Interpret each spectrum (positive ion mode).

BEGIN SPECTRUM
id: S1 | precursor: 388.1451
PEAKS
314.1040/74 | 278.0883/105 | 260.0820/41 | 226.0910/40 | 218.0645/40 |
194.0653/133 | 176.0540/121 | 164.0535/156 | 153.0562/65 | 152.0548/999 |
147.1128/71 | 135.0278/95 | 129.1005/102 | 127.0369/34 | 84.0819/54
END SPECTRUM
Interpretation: Fragments: 278.0883 C11H12N5O4+, 129.1005 C6H13N2O+. Tentative composition C14H22N5O8+. Estimated probability 0.53. Eluted at 0.3 min.

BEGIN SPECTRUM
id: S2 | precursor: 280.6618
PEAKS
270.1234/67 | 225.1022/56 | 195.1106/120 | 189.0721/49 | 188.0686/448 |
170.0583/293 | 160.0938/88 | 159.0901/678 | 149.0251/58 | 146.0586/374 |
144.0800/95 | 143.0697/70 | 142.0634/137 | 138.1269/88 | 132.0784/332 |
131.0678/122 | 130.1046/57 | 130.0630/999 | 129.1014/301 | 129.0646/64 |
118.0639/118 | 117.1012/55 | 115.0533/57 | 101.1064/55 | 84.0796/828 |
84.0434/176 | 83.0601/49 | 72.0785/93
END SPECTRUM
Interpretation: Low-mass fragments fit 72.0785 C4H10N+. Eluted at 2.6 min.

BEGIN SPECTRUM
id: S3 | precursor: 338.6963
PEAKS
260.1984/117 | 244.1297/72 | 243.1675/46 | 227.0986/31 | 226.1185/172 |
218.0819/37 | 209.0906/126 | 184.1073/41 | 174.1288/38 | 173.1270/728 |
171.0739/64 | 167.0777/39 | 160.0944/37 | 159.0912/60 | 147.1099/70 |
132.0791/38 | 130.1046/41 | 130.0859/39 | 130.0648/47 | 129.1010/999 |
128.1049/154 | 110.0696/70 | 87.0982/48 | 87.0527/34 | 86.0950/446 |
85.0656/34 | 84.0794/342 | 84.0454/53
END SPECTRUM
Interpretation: Low-mass fragments fit 86.0950 C5H12N+, 84.0794 C5H10N+. Possible markers: 86.0950 (leucine or isoleucine immonium), 84.0794 (lysine or pipecolate immonium). Eluted at 2.8 min.

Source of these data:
Source: Homo sapiens
MS platform: maXis
Preparation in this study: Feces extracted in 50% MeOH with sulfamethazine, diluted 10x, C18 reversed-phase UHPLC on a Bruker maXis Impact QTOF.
Sample metadata: extract: 50% methanol; material: feces; clinical group: HIV infection with opioid and methamphetamine addiction; treatment: no buffer; method: C18 RP-UHPLC, Bruker maXis Impact
Title: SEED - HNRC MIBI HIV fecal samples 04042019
Tags: CMI, SEED, HIV, fecal, Human
